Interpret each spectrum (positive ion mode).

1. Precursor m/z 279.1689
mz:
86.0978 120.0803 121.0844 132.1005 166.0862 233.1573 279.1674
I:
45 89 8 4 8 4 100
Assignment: [M+H]+ of C15H22N2O3; a weak lead is H-Phe-Leu-OH, CC(C)CC(NC(=O)C(N)Cc1ccccc1)C(=O)O or something close to it. Likely class: Carboxylic acids and derivatives. Estimated probability 0.54. Retention time: 155 s.
Peak assignments: 86.0978 C5H12N+; 120.0803 C8H10N+; 132.1005 C6H14NO2+; 166.0862 C9H12NO2+; 279.1674 C15H23N2O3+ precursor

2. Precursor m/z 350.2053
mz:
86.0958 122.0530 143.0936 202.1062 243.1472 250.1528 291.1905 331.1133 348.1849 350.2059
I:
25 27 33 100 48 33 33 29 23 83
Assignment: Ion formula probably C18H28N3O4+. A better scan would help confirm this. Estimated probability 0.76. Retention time: 162 s.
Peak assignments: 86.0958 C5H12N+; 202.1062 C9H16NO4+; 243.1472 C15H19N2O+; 250.1528 C13H20N3O2+; 350.2059 C18H28N3O4+ precursor
Candidates for C18H27N3O4 [M+H]+, with the chance of each: Leu-Ala-Phe, CC(C)CC(N)C(=O)NC(C)C(=O)NC(Cc1ccccc1)C(=O)O (10%); Ala-Leu-Phe, CC(C)CC(NC(=O)C(C)N)C(=O)NC(Cc1ccccc1)C(=O)O (9%); Ile-Ala-Phe, CCC(C)C(N)C(=O)NC(C)C(=O)NC(Cc1ccccc1)C(=O)O (7%); Ala-Ile-Phe, CCC(C)C(NC(=O)C(C)N)C(=O)NC(Cc1ccccc1)C(=O)O (5%); none of these (69%)

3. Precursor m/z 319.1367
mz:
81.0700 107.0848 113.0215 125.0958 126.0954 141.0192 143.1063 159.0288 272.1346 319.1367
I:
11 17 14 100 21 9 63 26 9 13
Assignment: Ion formula probably C14H23O8+. A better scan would help confirm this. Estimated probability 0.85. Retention time: 147 s.
Peak assignments: 81.0700 C6H9+; 107.0848 C8H11+; 113.0215 C5H5O3+; 125.0958 C8H13O+; 141.0192 C6H5O4+; 143.1063 C8H15O2+; 159.0288 C6H7O5+; 319.1367 C14H23O8+ precursor

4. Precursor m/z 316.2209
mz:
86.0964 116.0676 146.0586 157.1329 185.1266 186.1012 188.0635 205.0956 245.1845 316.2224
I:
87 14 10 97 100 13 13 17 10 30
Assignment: Likely formula C15H29N3O4 ([M+H]+, ion C15H30N3O4+). A better scan would help confirm this. Estimated probability 0.70. Retention time: 152 s.
Peak assignments: 86.0964 C5H12N+; 146.0586 C9H8NO+; 157.1329 C8H17N2O+; 185.1266 C9H17N2O2+; 245.1845 C12H25N2O3+ (C3H5NO lost); 316.2224 C15H30N3O4+ precursor
Candidates for C15H29N3O4 [M+H]+, with the chance of each: Leu-Ala-Leu, CC(C)CC(N)C(=O)NC(C)C(=O)NC(CC(C)C)C(=O)O (11%); Ala-Ile-Ile, CCC(C)C(NC(=O)C(NC(=O)C(C)N)C(C)CC)C(=O)O (5%); Ala-Leu-Leu, CC(C)CC(NC(=O)C(CC(C)C)NC(=O)C(C)N)C(=O)O (4%); Ala-Ile-Leu, CCC(C)C(NC(=O)C(C)N)C(=O)NC(CC(C)C)C(=O)O (3%); Ala-Leu-Ile, CCC(C)C(NC(=O)C(CC(C)C)NC(=O)C(C)N)C(=O)O (3%); none of these (74%)

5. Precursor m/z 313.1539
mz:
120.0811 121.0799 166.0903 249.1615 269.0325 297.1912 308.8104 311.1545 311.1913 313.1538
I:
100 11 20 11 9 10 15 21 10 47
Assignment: [M+H]+ of C18H20N2O3; a weak lead is Phe-Phe, NC(Cc1ccccc1)C(=O)NC(Cc1ccccc1)C(=O)O or something close to it. Likely class: Carboxylic acids and derivatives. Estimated probability 0.58. Retention time: 165 s.
Peak assignments: 120.0811 C8H10N+; 313.1538 C18H21N2O3+ precursor
Candidates for C18H20N2O3 [M+H]+, with the chance of each: Phe-Phe, NC(Cc1ccccc1)C(=O)NC(Cc1ccccc1)C(=O)O (58%); none of these (42%)

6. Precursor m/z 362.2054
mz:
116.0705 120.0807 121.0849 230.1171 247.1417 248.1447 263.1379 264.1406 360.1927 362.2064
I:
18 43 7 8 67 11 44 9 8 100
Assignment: [M+H]+ of C19H27N3O4; a weak lead is Val-Phe-Pro, CC(C)C(N)C(=O)NC(Cc1ccccc1)C(=O)N1CCCC1C(=O)O or something close to it. Likely class: Carboxylic acids and derivatives. Estimated probability 0.52. Retention time: 149 s.
Peak assignments: 116.0705 C5H10NO2+; 120.0807 C8H10N+; 230.1171 C14H16NO2+; 247.1417 C14H19N2O2+; 263.1379 C14H19N2O3+ (C5H9NO lost); 362.2064 C19H28N3O4+ precursor

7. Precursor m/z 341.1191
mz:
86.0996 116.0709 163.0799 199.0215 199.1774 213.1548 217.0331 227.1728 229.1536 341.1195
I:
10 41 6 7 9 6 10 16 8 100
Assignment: Ion formula probably C14H22NaO8+. Another ion of the same compound would help confirm this. Retention time: 148 s.

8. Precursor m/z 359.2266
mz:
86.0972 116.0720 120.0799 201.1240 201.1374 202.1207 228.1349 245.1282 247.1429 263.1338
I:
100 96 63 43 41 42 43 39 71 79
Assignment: Likely formula C16H30N4O5 ([M+H]+, ion C16H31N4O5+). A better scan would help confirm this. Estimated probability 0.88. Retention time: 159 s.
Peak assignments: 86.0972 C5H12N+; 116.0720 C5H10NO2+; 120.0799 C8H10N+; 201.1240 C9H17N2O3+; 201.1374 C13H17N2+; 202.1207 C13H16NO+; 228.1349 C10H18N3O3+; 245.1282 C14H17N2O2+; 247.1429 C14H19N2O2+; 263.1338 C9H19N4O5+ (C7H12 lost)

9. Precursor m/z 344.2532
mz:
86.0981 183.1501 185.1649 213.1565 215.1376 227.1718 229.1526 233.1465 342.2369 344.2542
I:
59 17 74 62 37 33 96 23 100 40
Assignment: Likely formula C17H33N3O4 ([M+H]+, ion C17H34N3O4+). Retention time: 157 s.

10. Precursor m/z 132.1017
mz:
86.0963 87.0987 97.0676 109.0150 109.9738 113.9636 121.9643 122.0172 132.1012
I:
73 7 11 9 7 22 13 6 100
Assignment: Likely formula C6H13NO2 ([M+H]+, ion C6H14NO2+). Likely class: Carboxylic acids and derivatives. A better scan would help confirm this. Estimated probability 0.92. Retention time: 159 s.
Peak assignments: 86.0963 C5H12N+ (CH2O2 lost); 132.1012 C6H14NO2+ precursor
Candidates for C6H13NO2 [M+H]+, with the chance of each: Leucine, CC(C)CC(N)C(=O)O (41%); Isoleucine, CCC(C)C(N)C(=O)O (9%); none of these (50%)

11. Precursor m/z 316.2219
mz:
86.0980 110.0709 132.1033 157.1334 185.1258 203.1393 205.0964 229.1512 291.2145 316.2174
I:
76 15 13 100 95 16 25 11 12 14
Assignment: Likely formula C15H29N3O4 ([M+H]+, ion C15H30N3O4+). A better scan would help confirm this. Estimated probability 0.74. Retention time: 154 s.
Peak assignments: 86.0980 C5H12N+; 110.0709 C5H8N3+; 132.1033 C6H14NO2+; 157.1334 C8H17N2O+; 203.1393 C9H19N2O3+
Candidates for C15H29N3O4 [M+H]+, with the chance of each: Leu-Ala-Leu, CC(C)CC(N)C(=O)NC(C)C(=O)NC(CC(C)C)C(=O)O (11%); Ala-Ile-Ile, CCC(C)C(NC(=O)C(NC(=O)C(C)N)C(C)CC)C(=O)O (5%); Ala-Leu-Leu, CC(C)CC(NC(=O)C(CC(C)C)NC(=O)C(C)N)C(=O)O (4%); Ala-Ile-Leu, CCC(C)C(NC(=O)C(C)N)C(=O)NC(CC(C)C)C(=O)O (3%); Ala-Leu-Ile, CCC(C)C(NC(=O)C(CC(C)C)NC(=O)C(C)N)C(=O)O (3%); none of these (74%)

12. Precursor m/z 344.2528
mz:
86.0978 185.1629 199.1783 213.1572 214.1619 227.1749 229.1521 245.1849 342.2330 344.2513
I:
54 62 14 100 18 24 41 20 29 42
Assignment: Likely formula C17H33N3O4 ([M+H]+, ion C17H34N3O4+). Estimated probability 0.98. Retention time: 159 s.
Peak assignments: 86.0978 C5H12N+; 185.1629 C10H21N2O+; 199.1783 C11H23N2O+; 227.1749 C12H23N2O2+; 229.1521 C11H21N2O3+; 245.1849 C12H25N2O3+ (C5H9NO lost); 344.2513 C17H34N3O4+ precursor

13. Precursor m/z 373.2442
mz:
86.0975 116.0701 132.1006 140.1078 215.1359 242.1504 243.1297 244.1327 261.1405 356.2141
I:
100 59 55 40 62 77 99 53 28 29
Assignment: Likely formula C17H32N4O5 ([M+H]+, ion C17H33N4O5+). Likely class: Polypeptides. A better scan would help confirm this. Estimated probability 0.92. Retention time: 155 s.
Peak assignments: 86.0975 C5H12N+; 116.0701 C5H10NO2+; 140.1078 C8H14NO+; 242.1504 C11H20N3O3+; 244.1327 C15H18NO2+; 356.2141 C17H30N3O5+ (NH3 lost)

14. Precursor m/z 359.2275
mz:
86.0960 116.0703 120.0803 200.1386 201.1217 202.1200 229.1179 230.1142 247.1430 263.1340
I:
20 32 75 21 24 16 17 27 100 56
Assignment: Ion formula probably C16H31N4O5+. Estimated probability 0.59. Retention time: 152 s.
Peak assignments: 86.0960 C5H12N+; 116.0703 C5H10NO2+; 120.0803 C8H10N+; 200.1386 C9H18N3O2+; 201.1217 C9H17N2O3+; 229.1179 C10H17N2O4+; 230.1142 C9H16N3O4+; 247.1430 C14H19N2O2+; 263.1340 C9H19N4O5+ (C7H12 lost)

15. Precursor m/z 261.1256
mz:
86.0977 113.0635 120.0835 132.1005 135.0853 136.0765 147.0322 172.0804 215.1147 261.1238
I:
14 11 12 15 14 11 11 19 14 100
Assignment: Ion formula probably C11H21N2O3S+. A better scan would help confirm this. Retention time: 151 s.

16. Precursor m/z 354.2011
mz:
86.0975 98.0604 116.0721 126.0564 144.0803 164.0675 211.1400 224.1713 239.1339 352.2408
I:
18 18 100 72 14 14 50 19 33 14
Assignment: Ion formula probably C17H28N3O5+. A better scan would help confirm this. Estimated probability 0.81. Retention time: 166 s.
Peak assignments: 86.0975 C5H12N+; 98.0604 C5H8NO+; 116.0721 C5H10NO2+; 126.0564 C6H8NO2+; 144.0803 C10H10N+

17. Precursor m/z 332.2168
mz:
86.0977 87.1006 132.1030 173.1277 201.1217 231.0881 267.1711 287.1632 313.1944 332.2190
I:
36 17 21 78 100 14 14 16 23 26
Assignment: Ion formula probably C15H30N3O5+. A better scan would help confirm this. Estimated probability 0.82. Retention time: 157 s.
Peak assignments: 86.0977 C5H12N+; 132.1030 C6H14NO2+; 173.1277 C8H17N2O2+; 201.1217 C9H17N2O3+; 267.1711 C14H23N2O3+ (CH7NO2 lost); 332.2190 C15H30N3O5+ precursor
Candidates for C15H29N3O5 [M+H]+, with the chance of each: Ser-Ile-Ile, CCC(C)C(NC(=O)C(NC(=O)C(N)CO)C(C)CC)C(=O)O (10%); Ser-Ile-Leu, CCC(C)C(NC(=O)C(N)CO)C(=O)NC(CC(C)C)C(=O)O (9%); Ser-Leu-Leu, CC(C)CC(NC(=O)C(CC(C)C)NC(=O)C(N)CO)C(=O)O (8%); Ser-Leu-Ile, CCC(C)C(NC(=O)C(CC(C)C)NC(=O)C(N)CO)C(=O)O (6%); Thr-Val-Leu, CC(C)CC(NC(=O)C(NC(=O)C(N)C(C)O)C(C)C)C(=O)O (4%); none of these (63%)

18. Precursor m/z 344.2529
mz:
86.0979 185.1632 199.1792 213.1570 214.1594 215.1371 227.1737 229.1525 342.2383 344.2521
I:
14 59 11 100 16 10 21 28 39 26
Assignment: The ion is C17H34N3O4+. Retention time: 160 s.

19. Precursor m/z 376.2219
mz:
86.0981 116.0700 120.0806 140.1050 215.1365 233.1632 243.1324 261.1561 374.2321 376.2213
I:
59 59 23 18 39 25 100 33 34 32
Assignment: Ion formula probably C20H30N3O4+. Estimated probability 0.58. Retention time: 161 s.
Peak assignments: 86.0981 C5H12N+; 116.0700 C5H10NO2+; 120.0806 C8H10N+; 215.1365 C10H19N2O3+; 233.1632 C14H21N2O+; 243.1324 C11H19N2O4+; 376.2213 C20H30N3O4+ precursor
Candidates for C20H29N3O4 [M+H]+, with the chance of each: Leu-Phe-Pro, CC(C)CC(N)C(=O)NC(Cc1ccccc1)C(=O)N1CCCC1C(=O)O (21%); Ile-Phe-Pro, CCC(C)C(N)C(=O)NC(Cc1ccccc1)C(=O)N1CCCC1C(=O)O (17%); Phe-Leu-Pro, CC(C)CC(NC(=O)C(N)Cc1ccccc1)C(=O)N1CCCC1C(=O)O (7%); Phe-Ile-Pro, CCC(C)C(NC(=O)C(N)Cc1ccccc1)C(=O)N1CCCC1C(=O)O (4%); none of these (51%)

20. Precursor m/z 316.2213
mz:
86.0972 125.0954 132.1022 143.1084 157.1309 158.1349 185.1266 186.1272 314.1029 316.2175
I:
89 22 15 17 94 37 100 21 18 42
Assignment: Ion formula probably C15H30N3O4+. A better scan would help confirm this. Estimated probability 0.72. Retention time: 151 s.
Peak assignments: 86.0972 C5H12N+; 125.0954 C8H13O+; 132.1022 C6H14NO2+; 185.1266 C9H17N2O2+
Candidates for C15H29N3O4 [M+H]+, with the chance of each: Leu-Ala-Leu, CC(C)CC(N)C(=O)NC(C)C(=O)NC(CC(C)C)C(=O)O (11%); Ala-Ile-Ile, CCC(C)C(NC(=O)C(NC(=O)C(C)N)C(C)CC)C(=O)O (3%); Ile-Ala-Ile, CCC(C)C(N)C(=O)NC(C)C(=O)NC(C(=O)O)C(C)CC (3%); none of these (83%)

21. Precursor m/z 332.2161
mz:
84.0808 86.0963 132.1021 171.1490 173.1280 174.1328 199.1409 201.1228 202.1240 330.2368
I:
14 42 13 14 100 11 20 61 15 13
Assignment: Likely formula C15H29N3O5 ([M+H]+, ion C15H30N3O5+). A better scan would help confirm this. Estimated probability 0.91. Retention time: 150 s.
Peak assignments: 84.0808 C5H10N+; 86.0963 C5H12N+; 132.1021 C6H14NO2+; 171.1490 C9H19N2O+; 173.1280 C8H17N2O2+; 201.1228 C9H17N2O3+

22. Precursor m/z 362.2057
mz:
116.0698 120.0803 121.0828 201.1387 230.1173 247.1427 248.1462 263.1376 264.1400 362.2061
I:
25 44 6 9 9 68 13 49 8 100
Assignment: [M+H]+ of C19H27N3O4; a weak lead is Val-Phe-Pro, CC(C)C(N)C(=O)NC(Cc1ccccc1)C(=O)N1CCCC1C(=O)O or something close to it. Likely class: Carboxylic acids and derivatives. Estimated probability 0.51. Retention time: 148 s.
Peak assignments: 116.0698 C5H10NO2+; 120.0803 C8H10N+; 201.1387 C13H17N2+; 230.1173 C14H16NO2+; 247.1427 C14H19N2O2+; 263.1376 C14H19N2O3+ (C5H9NO lost); 362.2061 C19H28N3O4+ precursor

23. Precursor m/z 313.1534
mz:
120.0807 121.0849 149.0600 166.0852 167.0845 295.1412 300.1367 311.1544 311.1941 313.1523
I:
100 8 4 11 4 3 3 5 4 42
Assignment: Likely Phe-Phe, NC(Cc1ccccc1)C(=O)NC(Cc1ccccc1)C(=O)O or a close isomer (C18H20N2O3, [M+H]+). Likely class: Carboxylic acids and derivatives. Estimated probability 0.82. Retention time: 163 s.
Peak assignments: 120.0807 C8H10N+; 166.0852 C9H12NO2+; 167.0845 C13H11+; 313.1523 C18H21N2O3+ precursor
Candidates for C18H20N2O3 [M+H]+, with the chance of each: Phe-Phe, NC(Cc1ccccc1)C(=O)NC(Cc1ccccc1)C(=O)O (82%); none of these (18%)

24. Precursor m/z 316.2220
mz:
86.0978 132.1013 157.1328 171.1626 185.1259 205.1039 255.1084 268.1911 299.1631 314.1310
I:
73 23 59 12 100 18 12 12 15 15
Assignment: Ion formula probably C15H30N3O4+. A better scan would help confirm this. Retention time: 155 s.

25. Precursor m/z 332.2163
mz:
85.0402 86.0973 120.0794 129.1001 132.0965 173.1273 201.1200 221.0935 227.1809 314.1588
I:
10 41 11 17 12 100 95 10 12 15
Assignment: Ion formula probably C15H30N3O5+. A better scan would help confirm this. Retention time: 155 s.

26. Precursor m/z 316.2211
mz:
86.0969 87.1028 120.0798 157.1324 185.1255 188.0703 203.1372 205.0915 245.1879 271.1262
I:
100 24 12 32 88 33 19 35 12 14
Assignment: Ion formula probably C15H30N3O4+. A better scan would help confirm this. Retention time: 153 s.

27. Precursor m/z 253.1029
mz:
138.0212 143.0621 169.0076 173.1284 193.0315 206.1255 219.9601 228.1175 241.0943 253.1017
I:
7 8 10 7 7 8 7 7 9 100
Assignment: Ion formula probably C11H18NaO5+. Another ion of the same compound would help confirm this. Retention time: 163 s.

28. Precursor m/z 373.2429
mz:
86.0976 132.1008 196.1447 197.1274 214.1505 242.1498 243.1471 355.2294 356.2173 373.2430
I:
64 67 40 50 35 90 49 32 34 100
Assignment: Ion formula probably C17H33N4O5+. A better scan would help confirm this. Estimated probability 0.85. Retention time: 152 s.
Peak assignments: 86.0976 C5H12N+; 132.1008 C6H14NO2+; 196.1447 C10H18N3O+; 197.1274 C10H17N2O2+; 242.1498 C11H20N3O3+; 356.2173 C17H30N3O5+ (NH3 lost); 373.2430 C17H33N4O5+ precursor
Candidates for C17H32N4O5 [M+H]+, with the chance of each: Leu-Gln-Leu, CC(C)CC(N)C(=O)NC(CCC(N)=O)C(=O)NC(CC(C)C)C(=O)O (5%); Ile-Gln-Ile, CCC(C)C(N)C(=O)NC(CCC(N)=O)C(=O)NC(C(=O)O)C(C)CC (5%); Gln-Ile-Leu, CCC(C)C(NC(=O)C(N)CCC(N)=O)C(=O)NC(CC(C)C)C(=O)O (4%); Leu-Gln-Ile, CCC(C)C(NC(=O)C(CCC(N)=O)NC(=O)C(N)CC(C)C)C(=O)O (4%); Ile-Gln-Leu, CCC(C)C(N)C(=O)NC(CCC(N)=O)C(=O)NC(CC(C)C)C(=O)O (4%); none of these (78%)

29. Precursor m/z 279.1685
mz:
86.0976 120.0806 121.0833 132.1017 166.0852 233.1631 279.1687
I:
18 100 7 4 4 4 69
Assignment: [M+H]+ of C15H22N2O3; a weak lead is H-Phe-Leu-OH, CC(C)CC(NC(=O)C(N)Cc1ccccc1)C(=O)O or something close to it. Likely class: Carboxylic acids and derivatives. Estimated probability 0.55. Retention time: 153 s.
Peak assignments: 86.0976 C5H12N+; 120.0806 C8H10N+; 166.0852 C9H12NO2+; 279.1687 C15H23N2O3+ precursor

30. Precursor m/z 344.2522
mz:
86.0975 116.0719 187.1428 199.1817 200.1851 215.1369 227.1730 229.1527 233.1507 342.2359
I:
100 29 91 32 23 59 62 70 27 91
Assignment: Likely formula C17H33N3O4 ([M+H]+, ion C17H34N3O4+). A better scan would help confirm this. Estimated probability 0.86. Retention time: 152 s.
Peak assignments: 86.0975 C5H12N+; 116.0719 C5H10NO2+; 187.1428 C9H19N2O2+; 199.1817 C11H23N2O+; 215.1369 C10H19N2O3+; 227.1730 C12H23N2O2+; 229.1527 C11H21N2O3+; 233.1507 C10H21N2O4+

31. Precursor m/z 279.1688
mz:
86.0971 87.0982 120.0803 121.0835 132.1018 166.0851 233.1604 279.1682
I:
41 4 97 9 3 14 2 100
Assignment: [M+H]+ of C15H22N2O3; a weak lead is H-Phe-Leu-OH, CC(C)CC(NC(=O)C(N)Cc1ccccc1)C(=O)O or something close to it. Likely class: Carboxylic acids and derivatives. Estimated probability 0.55. Retention time: 154 s.
Peak assignments: 86.0971 C5H12N+; 120.0803 C8H10N+; 166.0851 C9H12NO2+; 279.1682 C15H23N2O3+ precursor

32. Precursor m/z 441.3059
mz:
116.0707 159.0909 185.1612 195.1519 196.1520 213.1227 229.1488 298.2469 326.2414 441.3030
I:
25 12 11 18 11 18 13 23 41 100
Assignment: The ion is C22H41N4O5+. A better scan would help confirm this. Retention time: 163 s.

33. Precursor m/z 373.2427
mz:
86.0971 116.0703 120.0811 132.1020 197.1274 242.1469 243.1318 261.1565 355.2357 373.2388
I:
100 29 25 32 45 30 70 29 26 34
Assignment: Ion formula probably C17H33N4O5+. A better scan would help confirm this. Estimated probability 0.85. Retention time: 154 s.
Peak assignments: 86.0971 C5H12N+; 116.0703 C5H10NO2+; 120.0811 C8H10N+; 132.1020 C6H14NO2+; 197.1274 C10H17N2O2+; 243.1318 C11H19N2O4+; 261.1565 C10H21N4O4+; 355.2357 C17H31N4O4+ (H2O lost)
Candidates for C17H32N4O5 [M+H]+, with the chance of each: Leu-Gln-Leu, CC(C)CC(N)C(=O)NC(CCC(N)=O)C(=O)NC(CC(C)C)C(=O)O (5%); Ile-Gln-Ile, CCC(C)C(N)C(=O)NC(CCC(N)=O)C(=O)NC(C(=O)O)C(C)CC (5%); Gln-Ile-Leu, CCC(C)C(NC(=O)C(N)CCC(N)=O)C(=O)NC(CC(C)C)C(=O)O (4%); Leu-Gln-Ile, CCC(C)C(NC(=O)C(CCC(N)=O)NC(=O)C(N)CC(C)C)C(=O)O (4%); Ile-Gln-Leu, CCC(C)C(N)C(=O)NC(CCC(N)=O)C(=O)NC(CC(C)C)C(=O)O (4%); none of these (78%)

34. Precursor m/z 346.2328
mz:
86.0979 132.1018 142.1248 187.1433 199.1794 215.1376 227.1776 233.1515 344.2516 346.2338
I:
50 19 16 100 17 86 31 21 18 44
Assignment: Likely formula C16H31N3O5 ([M+H]+, ion C16H32N3O5+). A better scan would help confirm this. Estimated probability 0.90. Retention time: 154 s.
Peak assignments: 86.0979 C5H12N+; 132.1018 C6H14NO2+; 187.1433 C9H19N2O2+; 199.1794 C11H23N2O+; 215.1376 C10H19N2O3+; 227.1776 C12H23N2O2+; 346.2338 C16H32N3O5+ precursor

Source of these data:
Source: Mus musculus
Acquired on: maXis
Preparation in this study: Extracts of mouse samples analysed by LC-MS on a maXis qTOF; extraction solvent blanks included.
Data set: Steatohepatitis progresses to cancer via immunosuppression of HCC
